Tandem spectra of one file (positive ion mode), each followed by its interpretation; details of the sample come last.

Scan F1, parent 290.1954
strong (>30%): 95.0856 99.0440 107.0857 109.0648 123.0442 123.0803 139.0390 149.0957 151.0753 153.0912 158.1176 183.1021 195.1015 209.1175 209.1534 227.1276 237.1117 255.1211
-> Best ion formula, uncertain: C14H28NO5+. A better scan would help confirm this. Eluted at 114 s.
Peak formulas, by exact mass: 95.0856 = C7H11+ loss of C7H17NO5; 99.0440 = C5H7O2+ loss of C9H21NO3; 107.0857 = C8H11+ loss of C6H17NO5; 109.0648 = C7H9O+ loss of C7H19NO4; 123.0442 = C7H7O2+ loss of C7H21NO3; 139.0390 = C7H7O3+ loss of C7H21NO2; 149.0957 = C10H13O+ loss of C4H15NO4; 151.0753 = C9H11O2+ loss of C5H17NO3; 153.0912 = C9H13O2+ loss of C5H15NO3; 158.1176 = C8H16NO2+ loss of C6H12O3; 195.1015 = C11H15O3+ loss of C3H13NO2; 209.1175 = C12H17O3+ loss of C2H11NO2; 209.1534 = C13H21O2+ loss of CH7NO3; 227.1276 = C12H19O4+ loss of C2H9NO

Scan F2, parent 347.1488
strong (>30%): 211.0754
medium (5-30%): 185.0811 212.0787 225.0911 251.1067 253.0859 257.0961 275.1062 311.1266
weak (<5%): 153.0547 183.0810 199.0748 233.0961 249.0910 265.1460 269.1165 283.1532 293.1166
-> Tentatively Oc1ccc2cc1-c1cc(ccc1O)CC(O)C(O)CC(O)C(O)C2 or a related isomer (C19H22O6, [M+H]+). Eluted at 116 s.
Chance of each structure for C19H22O6 [M+H]+: 0.35 Oc1ccc2cc1-c1cc(ccc1O)CC(O)C(O)CC(O)C(O)C2; 0.11 Oc1ccc2cc1-c1cc(ccc1O)CC(O)C(O)C(O)CC(O)C2; 0.54 other
Peak formulas, by exact mass: 185.0811 = C9H13O4+ loss of C10H10O2; 211.0754 = C14H11O2+ loss of C5H12O4; 225.0911 = C15H13O2+ loss of C4H10O4; 251.1067 = C17H15O2+ loss of C2H8O4; 253.0859 = C16H13O3+ loss of C3H10O3; 257.0961 = C19H13O+ loss of H10O5; 275.1062 = C19H15O2+ loss of H8O4; 293.1166 = C19H17O3+ loss of 3 H2O; 311.1266 = C19H19O4+ loss of 2 H2O

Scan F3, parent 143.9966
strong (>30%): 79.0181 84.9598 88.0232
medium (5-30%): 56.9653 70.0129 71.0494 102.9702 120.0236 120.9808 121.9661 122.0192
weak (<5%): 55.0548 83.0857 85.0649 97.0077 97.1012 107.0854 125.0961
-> Likely inorganic or metal-containing ion. A better scan would help confirm this. Eluted at 115 s.

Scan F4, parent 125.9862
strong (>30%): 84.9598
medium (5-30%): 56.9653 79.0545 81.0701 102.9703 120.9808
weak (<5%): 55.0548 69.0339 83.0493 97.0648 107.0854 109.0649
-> Reads as calcium adduct ion (CaC3H4NO2+). Eluted at 113 s.

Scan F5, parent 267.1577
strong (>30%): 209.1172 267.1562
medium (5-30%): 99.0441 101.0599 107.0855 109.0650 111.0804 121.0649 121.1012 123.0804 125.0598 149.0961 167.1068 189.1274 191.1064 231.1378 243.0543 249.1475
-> Ion C15H23O4+, likely [M+H]+ of C15H22O4; structure open. Eluted at 114 s.
Peak formulas, by exact mass: 99.0441 = C5H7O2+ loss of C10H16O2; 101.0599 = C5H9O2+ loss of C10H14O2; 107.0855 = C8H11+ loss of C7H12O4; 109.0650 = C7H9O+ loss of C8H14O3; 111.0804 = C7H11O+ loss of C8H12O3; 121.0649 = C8H9O+ loss of C7H14O3; 125.0598 = C7H9O2+ loss of C8H14O2; 149.0961 = C10H13O+ loss of C5H10O3; 167.1068 = C10H15O2+ loss of C5H8O2; 189.1274 = C13H17O+ loss of C2H6O3; 191.1064 = C12H15O2+ loss of C3H8O2; 209.1172 = C12H17O3+ loss of C3H6O; 231.1378 = C15H19O2+ loss of 2 H2O; 249.1475 = C15H21O3+ loss of H2O; 267.1562 = C15H23O4+ precursor

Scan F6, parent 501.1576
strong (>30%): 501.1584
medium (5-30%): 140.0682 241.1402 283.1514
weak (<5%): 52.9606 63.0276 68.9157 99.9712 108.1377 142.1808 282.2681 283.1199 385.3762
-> Best ion formula, uncertain: C20H30NaO13+. A better scan would help confirm this. Eluted at 113 s.

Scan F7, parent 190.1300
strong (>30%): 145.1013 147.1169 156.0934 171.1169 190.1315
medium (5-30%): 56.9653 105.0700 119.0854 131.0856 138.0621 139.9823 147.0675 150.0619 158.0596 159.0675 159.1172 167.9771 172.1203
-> Best ion formula, uncertain: C13H17O+. The selected precursor is its M+1 isotope peak. Eluted at 114 s.

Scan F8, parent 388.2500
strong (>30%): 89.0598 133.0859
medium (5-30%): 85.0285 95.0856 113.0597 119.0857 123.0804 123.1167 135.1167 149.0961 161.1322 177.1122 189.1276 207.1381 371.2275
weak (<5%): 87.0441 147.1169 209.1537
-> Small ions: 161.1322 C12H17+, 123.1167 C9H15+, 119.0857 C9H11+, 95.0856 C7H11+, 89.0598 C4H9O2+, 85.0285 C4H5O2+. Possible markers: 89.0598 (polyethylene glycol unit). Formula candidates: C20H38NO4S+, score 0.22. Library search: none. Eluted at 114 s.

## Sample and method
Organism: Homo sapiens
Mass spectrometer: Q Exactive
Study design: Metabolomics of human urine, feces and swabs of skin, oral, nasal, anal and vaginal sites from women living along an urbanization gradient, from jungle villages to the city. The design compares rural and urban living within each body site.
Method: C18 positive ESI, Q Exactive
Extract: ethanol-water (9:1)
Clinical group: healthy
Material: anal region
Data set: Amerindians UrbanizationGradient
Repository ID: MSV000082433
